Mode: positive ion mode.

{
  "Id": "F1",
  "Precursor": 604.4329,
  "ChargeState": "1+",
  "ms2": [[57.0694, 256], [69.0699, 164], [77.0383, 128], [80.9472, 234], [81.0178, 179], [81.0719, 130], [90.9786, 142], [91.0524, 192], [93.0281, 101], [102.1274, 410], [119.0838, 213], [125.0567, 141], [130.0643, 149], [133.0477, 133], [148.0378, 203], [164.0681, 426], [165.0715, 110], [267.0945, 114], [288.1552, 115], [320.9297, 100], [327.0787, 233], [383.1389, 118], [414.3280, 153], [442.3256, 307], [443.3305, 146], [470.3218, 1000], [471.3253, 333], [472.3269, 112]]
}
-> By mass alone: 130.0643 C9H8N+, 102.1274 C6H16N+, 77.0383 C6H5+, 69.0699 C5H9+, 57.0694 C4H9+. No formula scored well. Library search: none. Observed at 18.1 min.

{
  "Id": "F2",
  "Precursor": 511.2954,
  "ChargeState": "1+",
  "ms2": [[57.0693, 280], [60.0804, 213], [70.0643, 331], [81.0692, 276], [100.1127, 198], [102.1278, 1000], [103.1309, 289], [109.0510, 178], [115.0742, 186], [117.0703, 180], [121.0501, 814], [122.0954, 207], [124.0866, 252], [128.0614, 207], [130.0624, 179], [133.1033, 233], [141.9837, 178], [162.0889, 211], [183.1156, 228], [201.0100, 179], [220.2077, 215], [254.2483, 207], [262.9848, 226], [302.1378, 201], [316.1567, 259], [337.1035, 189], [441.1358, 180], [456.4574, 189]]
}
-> By mass alone: 124.0866 C6H10N3+, 117.0703 C9H9+, 102.1278 C6H16N+, 81.0692 C6H9+, 70.0643 C4H8N+, 60.0804 C3H10N+, 57.0693 C4H9+. No formula scored well. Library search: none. Observed at 17.7 min.

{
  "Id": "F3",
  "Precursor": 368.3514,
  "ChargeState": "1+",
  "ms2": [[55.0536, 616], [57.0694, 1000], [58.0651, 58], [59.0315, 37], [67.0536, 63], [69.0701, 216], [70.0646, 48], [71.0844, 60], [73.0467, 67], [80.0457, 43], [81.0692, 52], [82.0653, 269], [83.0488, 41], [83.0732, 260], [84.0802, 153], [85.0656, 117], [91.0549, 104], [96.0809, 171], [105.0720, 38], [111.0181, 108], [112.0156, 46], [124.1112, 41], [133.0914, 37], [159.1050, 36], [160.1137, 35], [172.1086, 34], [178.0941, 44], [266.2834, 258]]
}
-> Tentative composition C23H46NO2+. Observed at 16.0 min.
Peak assignments: m/z 266.2834 C18H36N+ loss of C5H10O2; m/z 124.1112 C8H14N+; m/z 96.0809 C6H10N+; m/z 91.0549 C7H7+; m/z 85.0656 C5H9O+; m/z 84.0802 C5H10N+; m/z 83.0488 C5H7O+; m/z 82.0653 C5H8N+; m/z 81.0692 C6H9+; m/z 70.0646 C4H8N+; m/z 69.0701 C5H9+; m/z 67.0536 C5H7+; m/z 58.0651 C3H8N+; m/z 57.0694 C4H9+; m/z 55.0536 C4H7+

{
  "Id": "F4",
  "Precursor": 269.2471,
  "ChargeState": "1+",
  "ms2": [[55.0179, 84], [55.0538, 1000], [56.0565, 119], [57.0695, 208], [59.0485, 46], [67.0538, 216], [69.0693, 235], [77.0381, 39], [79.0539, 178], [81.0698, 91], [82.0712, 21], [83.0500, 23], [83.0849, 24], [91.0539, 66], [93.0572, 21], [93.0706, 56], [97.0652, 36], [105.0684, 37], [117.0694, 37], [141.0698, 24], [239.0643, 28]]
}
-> C17H33O2+; most likely C17H32O2 as [M+H]+. No structure assigned. Observed at 15.6 min.
Peak assignments: m/z 93.0706 C7H9+ loss of C10H24O2; m/z 91.0539 C7H7+ loss of C10H26O2; m/z 81.0698 C6H9+ loss of C11H24O2; m/z 79.0539 C6H7+ loss of C11H26O2; m/z 69.0693 C5H9+; m/z 67.0538 C5H7+; m/z 59.0485 C3H7O+; m/z 57.0695 C4H9+; m/z 55.0538 C4H7+; m/z 55.0179 C3H3O+

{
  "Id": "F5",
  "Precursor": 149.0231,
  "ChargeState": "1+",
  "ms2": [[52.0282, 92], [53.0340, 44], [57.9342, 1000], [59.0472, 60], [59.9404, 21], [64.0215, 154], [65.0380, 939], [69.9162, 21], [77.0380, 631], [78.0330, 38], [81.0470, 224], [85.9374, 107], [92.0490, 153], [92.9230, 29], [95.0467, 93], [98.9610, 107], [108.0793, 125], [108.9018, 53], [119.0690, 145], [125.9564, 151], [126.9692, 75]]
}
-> Tentative composition C8H5O3+. Some main peaks are unassigned, so the spectrum may be mixed. Observed at 16.6 min.

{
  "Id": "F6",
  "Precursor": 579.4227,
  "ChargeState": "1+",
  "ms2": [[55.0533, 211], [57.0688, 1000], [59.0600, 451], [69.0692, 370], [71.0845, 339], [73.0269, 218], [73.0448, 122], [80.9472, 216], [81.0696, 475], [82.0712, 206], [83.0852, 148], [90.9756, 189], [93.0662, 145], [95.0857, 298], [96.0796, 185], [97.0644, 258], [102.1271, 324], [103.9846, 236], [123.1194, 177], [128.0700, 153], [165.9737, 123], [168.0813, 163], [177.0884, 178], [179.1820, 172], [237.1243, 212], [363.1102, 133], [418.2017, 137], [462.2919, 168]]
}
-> By mass alone: 102.1271 C6H16N+, 95.0857 C7H11+, 83.0852 C6H11+, 81.0696 C6H9+, 69.0692 C5H9+, 59.0600 C2H7N2+. No formula scored well. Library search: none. Observed at 18.9 min.

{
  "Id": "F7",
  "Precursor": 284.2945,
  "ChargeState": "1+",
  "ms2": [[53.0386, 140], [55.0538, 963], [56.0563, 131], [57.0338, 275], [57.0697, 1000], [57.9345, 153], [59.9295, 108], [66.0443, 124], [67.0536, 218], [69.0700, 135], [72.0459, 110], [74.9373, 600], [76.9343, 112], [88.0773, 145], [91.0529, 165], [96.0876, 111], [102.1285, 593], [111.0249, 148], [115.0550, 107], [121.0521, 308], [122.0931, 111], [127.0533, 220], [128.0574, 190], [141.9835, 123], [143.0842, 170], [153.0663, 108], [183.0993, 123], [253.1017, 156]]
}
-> C18H38NO+; most likely C18H37NO as [M+H]+. No structure assigned. Observed at 16.1 min.

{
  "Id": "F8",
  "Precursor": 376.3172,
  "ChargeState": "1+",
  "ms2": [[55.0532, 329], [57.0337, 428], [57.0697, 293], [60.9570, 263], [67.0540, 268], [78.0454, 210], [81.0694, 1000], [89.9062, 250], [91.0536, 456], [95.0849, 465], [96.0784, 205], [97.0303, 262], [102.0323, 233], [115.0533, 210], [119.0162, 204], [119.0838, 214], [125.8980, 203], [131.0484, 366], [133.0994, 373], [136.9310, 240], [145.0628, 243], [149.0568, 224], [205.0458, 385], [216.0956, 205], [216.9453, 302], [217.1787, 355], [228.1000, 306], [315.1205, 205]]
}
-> By mass alone: 115.0533 C9H7+, 95.0849 C7H11+, 91.0536 C7H7+, 81.0694 C6H9+, 67.0540 C5H7+, 57.0697 C4H9+, 57.0337 C3H5O+. Candidate ion formulas, none certain: C19H42N3O4+ (score 0.14, explains 50%). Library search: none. Observed at 15.5 min.

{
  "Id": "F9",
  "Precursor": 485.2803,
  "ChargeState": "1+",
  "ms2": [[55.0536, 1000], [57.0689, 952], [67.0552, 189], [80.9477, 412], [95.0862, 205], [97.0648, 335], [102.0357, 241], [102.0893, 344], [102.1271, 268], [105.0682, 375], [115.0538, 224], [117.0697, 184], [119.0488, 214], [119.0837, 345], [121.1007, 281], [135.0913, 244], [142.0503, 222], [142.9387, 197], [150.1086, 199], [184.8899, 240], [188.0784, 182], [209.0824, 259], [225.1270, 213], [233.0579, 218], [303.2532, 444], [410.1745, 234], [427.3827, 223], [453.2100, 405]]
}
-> By mass alone: 142.0503 C6H8NO3+, 135.0913 C8H11N2+, 121.1007 C9H13+, 117.0697 C9H9+, 115.0538 C9H7+, 102.1271 C6H16N+, 97.0648 C6H9O+, 55.0536 C4H7+. No formula scored well. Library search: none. Observed at 17.5 min.

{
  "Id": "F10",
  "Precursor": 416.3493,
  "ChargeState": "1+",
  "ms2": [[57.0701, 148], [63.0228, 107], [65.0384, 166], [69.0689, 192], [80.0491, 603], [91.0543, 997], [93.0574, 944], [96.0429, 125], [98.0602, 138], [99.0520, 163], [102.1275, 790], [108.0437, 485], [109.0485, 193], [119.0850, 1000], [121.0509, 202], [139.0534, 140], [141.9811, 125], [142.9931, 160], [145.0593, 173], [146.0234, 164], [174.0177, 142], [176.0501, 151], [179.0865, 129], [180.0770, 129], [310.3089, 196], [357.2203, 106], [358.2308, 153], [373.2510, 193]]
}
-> By mass alone: 119.0850 C9H11+, 102.1275 C6H16N+, 98.0602 C5H8NO+, 91.0543 C7H7+, 80.0491 C5H6N+, 65.0384 C5H5+, 63.0228 C5H3+, 57.0701 C4H9+. No formula scored well. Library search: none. Observed at 16.3 min.

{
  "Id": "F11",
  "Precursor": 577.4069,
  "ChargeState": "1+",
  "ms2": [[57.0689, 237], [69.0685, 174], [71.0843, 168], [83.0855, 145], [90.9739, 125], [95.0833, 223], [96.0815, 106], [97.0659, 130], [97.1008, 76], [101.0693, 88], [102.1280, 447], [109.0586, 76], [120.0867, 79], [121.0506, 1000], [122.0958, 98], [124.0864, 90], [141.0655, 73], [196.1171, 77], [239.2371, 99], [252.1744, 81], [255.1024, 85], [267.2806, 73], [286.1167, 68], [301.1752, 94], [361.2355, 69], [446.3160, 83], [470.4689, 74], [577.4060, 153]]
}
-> By mass alone: 141.0655 C6H9N2O2+, 124.0864 C6H10N3+, 122.0958 C8H12N+, 121.0506 C5H5N4+, 102.1280 C6H16N+, 97.1008 C7H13+, 83.0855 C6H11+. No formula scored well. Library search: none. Observed at 18.4 min.

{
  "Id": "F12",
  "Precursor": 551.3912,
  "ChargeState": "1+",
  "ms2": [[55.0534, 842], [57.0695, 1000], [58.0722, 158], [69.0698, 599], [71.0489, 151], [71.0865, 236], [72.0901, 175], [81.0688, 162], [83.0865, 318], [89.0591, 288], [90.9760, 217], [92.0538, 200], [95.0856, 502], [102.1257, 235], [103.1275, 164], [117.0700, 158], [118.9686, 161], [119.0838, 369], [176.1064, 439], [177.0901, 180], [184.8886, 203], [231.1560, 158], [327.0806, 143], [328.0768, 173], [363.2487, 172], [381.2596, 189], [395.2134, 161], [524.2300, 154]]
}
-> By mass alone: 117.0700 C9H9+, 95.0856 C7H11+, 89.0591 C4H9O2+, 71.0489 C4H7O+, 69.0698 C5H9+, 57.0695 C4H9+, 55.0534 C4H7+. No formula scored well. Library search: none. Observed at 17.9 min.

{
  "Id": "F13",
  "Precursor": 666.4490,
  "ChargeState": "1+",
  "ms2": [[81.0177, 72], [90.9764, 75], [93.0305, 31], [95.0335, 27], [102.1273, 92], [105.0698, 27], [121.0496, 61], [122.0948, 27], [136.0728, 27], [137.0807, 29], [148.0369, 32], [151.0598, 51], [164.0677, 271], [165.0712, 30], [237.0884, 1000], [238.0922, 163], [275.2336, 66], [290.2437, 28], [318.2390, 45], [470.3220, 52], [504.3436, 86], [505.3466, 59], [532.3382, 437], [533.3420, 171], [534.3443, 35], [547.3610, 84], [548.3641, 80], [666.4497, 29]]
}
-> By mass alone: 102.1273 C6H16N+. Candidate ion formulas, none certain: C34H65N3NaO6S+ (score 0.13, explains 96%). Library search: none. Observed at 18.2 min.

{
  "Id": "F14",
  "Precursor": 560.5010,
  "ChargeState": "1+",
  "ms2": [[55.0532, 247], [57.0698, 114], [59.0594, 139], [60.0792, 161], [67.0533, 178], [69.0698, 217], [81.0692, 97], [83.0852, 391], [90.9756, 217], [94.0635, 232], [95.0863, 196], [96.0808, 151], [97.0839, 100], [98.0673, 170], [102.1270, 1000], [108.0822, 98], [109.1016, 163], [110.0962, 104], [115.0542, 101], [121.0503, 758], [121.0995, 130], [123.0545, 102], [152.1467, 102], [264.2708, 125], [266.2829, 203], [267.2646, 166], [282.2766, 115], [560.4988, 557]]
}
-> By mass alone: 115.0542 C9H7+, 110.0962 C7H12N+, 109.1016 C8H13+, 102.1270 C6H16N+, 96.0808 C6H10N+, 83.0852 C6H11+, 81.0692 C6H9+, 69.0698 C5H9+, 57.0698 C4H9+. No formula scored well. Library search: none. Observed at 19.1 min.

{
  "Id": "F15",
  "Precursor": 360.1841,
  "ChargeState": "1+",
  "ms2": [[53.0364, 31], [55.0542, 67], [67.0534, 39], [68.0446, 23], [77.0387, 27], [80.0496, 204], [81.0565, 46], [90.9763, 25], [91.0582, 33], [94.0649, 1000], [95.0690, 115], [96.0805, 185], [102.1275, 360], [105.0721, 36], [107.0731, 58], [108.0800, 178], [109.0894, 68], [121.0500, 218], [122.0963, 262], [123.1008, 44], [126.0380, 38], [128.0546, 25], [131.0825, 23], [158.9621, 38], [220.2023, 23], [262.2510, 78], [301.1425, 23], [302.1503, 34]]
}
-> Candidate ion formulas, none certain: C17H30NO5S+ (score 0.71, explains 76%). The first would be C17H29NO5S as [M+H]+. If C17H30NO5S+: main product ions: 122.0963 C8H12N+, 121.0500 C4H9O4+, 108.0800 C7H10N+, 102.1275 C6H16N+, 96.0805 C6H10N+, 94.0649 C6H8N+, 80.0496 C5H6N+, 55.0542 C4H7+. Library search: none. Observed at 18.9 min.

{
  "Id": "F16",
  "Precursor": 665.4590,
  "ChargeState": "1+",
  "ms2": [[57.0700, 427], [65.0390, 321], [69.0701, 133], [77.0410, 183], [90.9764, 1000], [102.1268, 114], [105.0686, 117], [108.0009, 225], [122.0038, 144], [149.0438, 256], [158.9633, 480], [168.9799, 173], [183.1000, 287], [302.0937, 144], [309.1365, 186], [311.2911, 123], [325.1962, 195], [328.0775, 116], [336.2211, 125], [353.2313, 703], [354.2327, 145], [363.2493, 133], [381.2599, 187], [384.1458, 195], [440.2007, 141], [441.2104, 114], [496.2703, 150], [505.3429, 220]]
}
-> By mass alone: 102.1268 C6H16N+, 69.0701 C5H9+, 65.0390 C5H5+, 57.0700 C4H9+. No formula scored well. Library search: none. Observed at 18.6 min.

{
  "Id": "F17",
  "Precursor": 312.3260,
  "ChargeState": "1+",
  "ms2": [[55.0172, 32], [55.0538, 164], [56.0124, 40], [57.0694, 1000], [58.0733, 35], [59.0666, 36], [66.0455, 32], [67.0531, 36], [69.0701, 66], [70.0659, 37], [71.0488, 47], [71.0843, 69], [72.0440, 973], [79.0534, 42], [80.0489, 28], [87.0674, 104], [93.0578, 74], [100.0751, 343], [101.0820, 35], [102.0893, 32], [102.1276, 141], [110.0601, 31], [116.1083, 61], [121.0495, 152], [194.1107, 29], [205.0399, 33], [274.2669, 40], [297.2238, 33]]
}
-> C20H42NO+; most likely C20H41NO as [M+H]+. No structure assigned. Likely class: Fatty Acyls. Observed at 18.1 min.
Peak assignments: m/z 102.1276 C6H16N+; m/z 100.0751 C5H10NO+; m/z 79.0534 C6H7+; m/z 72.0440 C3H6NO+; m/z 71.0488 C4H7O+; m/z 69.0701 C5H9+; m/z 57.0694 C4H9+; m/z 55.0538 C4H7+
Structure candidates for C20H41NO [M+H]+, most likely first: N,N-dimethyloctadecanamide, CCCCCCCCCCCCCCCCCC(=O)N(C)C (0.30); something else (0.70)

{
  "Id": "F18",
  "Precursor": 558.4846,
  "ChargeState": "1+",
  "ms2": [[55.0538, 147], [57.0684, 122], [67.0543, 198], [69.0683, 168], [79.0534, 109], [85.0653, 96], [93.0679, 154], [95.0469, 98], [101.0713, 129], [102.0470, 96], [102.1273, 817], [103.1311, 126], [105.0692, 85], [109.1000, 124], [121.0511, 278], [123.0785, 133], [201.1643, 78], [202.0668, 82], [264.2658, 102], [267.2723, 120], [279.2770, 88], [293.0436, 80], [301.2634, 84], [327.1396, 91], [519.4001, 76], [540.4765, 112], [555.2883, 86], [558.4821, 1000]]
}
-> By mass alone: 105.0692 C8H9+, 102.1273 C6H16N+, 101.0713 C4H9N2O+, 85.0653 C5H9O+, 79.0534 C6H7+, 67.0543 C5H7+, 55.0538 C4H7+. No formula scored well. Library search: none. Observed at 18.1 min.

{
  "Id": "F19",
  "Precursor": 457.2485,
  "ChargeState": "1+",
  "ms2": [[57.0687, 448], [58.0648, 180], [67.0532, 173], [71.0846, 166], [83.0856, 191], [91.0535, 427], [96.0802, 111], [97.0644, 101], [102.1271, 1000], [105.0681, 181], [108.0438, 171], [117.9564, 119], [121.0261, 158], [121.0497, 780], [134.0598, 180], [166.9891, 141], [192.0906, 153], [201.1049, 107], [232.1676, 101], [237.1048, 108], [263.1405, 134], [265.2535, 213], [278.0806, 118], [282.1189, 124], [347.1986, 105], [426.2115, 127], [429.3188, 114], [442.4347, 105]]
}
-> By mass alone: 102.1271 C6H16N+, 96.0802 C6H10N+, 91.0535 C7H7+, 83.0856 C6H11+, 58.0648 C3H8N+. No formula scored well. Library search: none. Observed at 16.9 min.

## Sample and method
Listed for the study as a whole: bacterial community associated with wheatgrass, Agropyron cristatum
Mass spectrometer: Agilent iFunnel 6550 Q-ToF LC/MS System
Study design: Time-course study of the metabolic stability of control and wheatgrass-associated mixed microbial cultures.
This injection: material: mixed microbial culture
Study: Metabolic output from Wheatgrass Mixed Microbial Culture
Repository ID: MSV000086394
